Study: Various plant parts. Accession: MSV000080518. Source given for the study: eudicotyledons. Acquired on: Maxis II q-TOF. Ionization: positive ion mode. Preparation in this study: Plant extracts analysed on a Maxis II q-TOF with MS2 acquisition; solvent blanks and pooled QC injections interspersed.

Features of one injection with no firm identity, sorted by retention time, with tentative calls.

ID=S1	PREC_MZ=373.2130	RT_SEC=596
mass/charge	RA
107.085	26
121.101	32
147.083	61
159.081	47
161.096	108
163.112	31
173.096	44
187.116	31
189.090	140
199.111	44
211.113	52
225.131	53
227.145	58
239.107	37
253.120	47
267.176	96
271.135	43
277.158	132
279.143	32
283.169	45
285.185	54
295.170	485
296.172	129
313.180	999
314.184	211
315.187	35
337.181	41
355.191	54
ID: Ranked ion formulas (unconfirmed): C21H29N2O4+, score 0.38.

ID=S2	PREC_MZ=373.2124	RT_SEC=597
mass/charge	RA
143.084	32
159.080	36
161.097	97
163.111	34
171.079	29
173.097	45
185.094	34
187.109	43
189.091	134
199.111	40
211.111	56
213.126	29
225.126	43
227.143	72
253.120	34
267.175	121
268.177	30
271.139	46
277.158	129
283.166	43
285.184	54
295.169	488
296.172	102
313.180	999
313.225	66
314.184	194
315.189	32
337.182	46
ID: Ranked ion formulas (unconfirmed): C21H29N2O4+, score 0.29.

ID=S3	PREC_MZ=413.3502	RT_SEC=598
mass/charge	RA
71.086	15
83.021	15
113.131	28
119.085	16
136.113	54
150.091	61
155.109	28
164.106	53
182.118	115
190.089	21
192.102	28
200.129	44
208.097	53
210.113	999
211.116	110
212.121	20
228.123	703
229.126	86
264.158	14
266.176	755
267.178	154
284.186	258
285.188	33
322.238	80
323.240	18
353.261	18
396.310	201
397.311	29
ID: By mass alone: 136.113 C9H14N+. Ranked ion formulas (unconfirmed): C27H45N2O+, score 0.14.

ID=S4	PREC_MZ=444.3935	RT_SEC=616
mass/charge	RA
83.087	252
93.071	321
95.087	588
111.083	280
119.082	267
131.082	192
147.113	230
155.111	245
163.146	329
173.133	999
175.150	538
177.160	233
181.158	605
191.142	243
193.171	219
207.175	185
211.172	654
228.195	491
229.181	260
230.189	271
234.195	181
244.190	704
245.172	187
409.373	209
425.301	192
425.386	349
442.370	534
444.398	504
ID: By mass alone: 93.071 C7H9+.

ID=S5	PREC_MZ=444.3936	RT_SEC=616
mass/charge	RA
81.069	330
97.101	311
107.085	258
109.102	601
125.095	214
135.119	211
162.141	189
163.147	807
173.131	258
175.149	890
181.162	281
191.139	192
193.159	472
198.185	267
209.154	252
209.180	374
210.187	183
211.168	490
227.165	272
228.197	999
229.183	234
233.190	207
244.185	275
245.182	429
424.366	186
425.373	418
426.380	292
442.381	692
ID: Mass differences fit H2O to 426.380. By mass alone: 109.102 C8H13+, 97.101 C7H13+.

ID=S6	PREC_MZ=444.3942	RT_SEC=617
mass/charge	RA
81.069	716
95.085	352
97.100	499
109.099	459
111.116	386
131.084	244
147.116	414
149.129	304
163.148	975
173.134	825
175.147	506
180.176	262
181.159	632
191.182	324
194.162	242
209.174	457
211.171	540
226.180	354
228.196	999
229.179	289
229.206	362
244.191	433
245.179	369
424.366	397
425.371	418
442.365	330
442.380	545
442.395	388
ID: By mass alone: 111.116 C8H15+, 97.100 C7H13+.

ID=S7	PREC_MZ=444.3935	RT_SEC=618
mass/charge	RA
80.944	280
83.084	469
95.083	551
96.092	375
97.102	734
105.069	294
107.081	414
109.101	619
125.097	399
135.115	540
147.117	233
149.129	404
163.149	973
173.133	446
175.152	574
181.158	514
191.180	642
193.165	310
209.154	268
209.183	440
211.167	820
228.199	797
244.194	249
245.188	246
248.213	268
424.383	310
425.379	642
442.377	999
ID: Mass differences fit HF to 424.383. By mass alone: 163.149 C12H19+, 97.102 C7H13+, 83.084 C6H11+. Ranked ion formulas (unconfirmed): C28H50N3O+, score 0.18.

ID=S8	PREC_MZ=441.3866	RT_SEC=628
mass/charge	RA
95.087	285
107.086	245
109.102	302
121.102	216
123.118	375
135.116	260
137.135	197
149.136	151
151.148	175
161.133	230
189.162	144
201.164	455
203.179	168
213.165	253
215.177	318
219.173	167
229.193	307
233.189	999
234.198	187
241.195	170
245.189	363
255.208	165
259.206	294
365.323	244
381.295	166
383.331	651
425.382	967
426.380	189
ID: By mass alone: 123.118 C9H15+, 109.102 C8H13+, 107.086 C8H11+, 95.087 C7H11+.

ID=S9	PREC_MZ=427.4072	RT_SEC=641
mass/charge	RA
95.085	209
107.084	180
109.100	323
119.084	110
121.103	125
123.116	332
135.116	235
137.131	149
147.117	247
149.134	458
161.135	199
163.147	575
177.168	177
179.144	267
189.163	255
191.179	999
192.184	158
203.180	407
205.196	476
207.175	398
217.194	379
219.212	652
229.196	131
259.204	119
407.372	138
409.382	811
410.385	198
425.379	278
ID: No annotation.

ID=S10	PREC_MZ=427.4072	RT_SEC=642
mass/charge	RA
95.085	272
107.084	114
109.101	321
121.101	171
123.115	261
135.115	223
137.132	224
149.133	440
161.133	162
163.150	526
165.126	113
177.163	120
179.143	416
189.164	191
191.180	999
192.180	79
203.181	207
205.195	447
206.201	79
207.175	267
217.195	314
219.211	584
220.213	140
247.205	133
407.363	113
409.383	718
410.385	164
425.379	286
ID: By mass alone: 163.150 C12H19+, 149.133 C11H17+.

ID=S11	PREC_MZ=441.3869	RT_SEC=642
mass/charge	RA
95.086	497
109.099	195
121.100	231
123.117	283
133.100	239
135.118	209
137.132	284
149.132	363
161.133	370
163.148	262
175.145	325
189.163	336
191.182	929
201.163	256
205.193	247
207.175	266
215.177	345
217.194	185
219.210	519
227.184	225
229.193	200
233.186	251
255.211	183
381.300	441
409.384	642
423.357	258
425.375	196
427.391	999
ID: By mass alone: 163.148 C12H19+, 135.118 C10H15+.

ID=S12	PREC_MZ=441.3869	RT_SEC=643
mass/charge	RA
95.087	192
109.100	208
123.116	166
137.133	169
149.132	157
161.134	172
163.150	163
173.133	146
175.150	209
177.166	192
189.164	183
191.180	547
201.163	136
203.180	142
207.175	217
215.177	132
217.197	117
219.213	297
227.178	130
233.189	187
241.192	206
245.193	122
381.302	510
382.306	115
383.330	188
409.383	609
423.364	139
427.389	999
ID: By mass alone: 163.150 C12H19+, 137.133 C10H17+, 95.087 C7H11+.

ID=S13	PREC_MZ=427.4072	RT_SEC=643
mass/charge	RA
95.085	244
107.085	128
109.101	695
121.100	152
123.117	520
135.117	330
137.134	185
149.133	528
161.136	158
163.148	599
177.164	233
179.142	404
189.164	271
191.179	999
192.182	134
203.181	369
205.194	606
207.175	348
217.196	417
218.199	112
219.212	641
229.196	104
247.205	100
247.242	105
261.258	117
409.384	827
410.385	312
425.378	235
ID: By mass alone: 163.148 C12H19+, 149.133 C11H17+, 135.117 C10H15+, 123.117 C9H15+.

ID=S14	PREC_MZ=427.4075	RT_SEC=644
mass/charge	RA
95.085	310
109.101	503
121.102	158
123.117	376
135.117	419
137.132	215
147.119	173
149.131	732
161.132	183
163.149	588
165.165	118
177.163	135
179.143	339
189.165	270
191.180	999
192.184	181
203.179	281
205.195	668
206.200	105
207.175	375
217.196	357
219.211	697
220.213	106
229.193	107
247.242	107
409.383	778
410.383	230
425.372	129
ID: Mass differences fit NH3 to 410.383. By mass alone: 165.165 C12H21+, 163.149 C12H19+, 135.117 C10H15+.

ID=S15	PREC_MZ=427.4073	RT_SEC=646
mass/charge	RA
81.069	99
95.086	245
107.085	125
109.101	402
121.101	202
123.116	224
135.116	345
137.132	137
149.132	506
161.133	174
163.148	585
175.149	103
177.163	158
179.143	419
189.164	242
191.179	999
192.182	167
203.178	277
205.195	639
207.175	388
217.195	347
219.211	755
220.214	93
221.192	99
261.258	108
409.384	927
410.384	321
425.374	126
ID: By mass alone: 95.086 C7H11+.
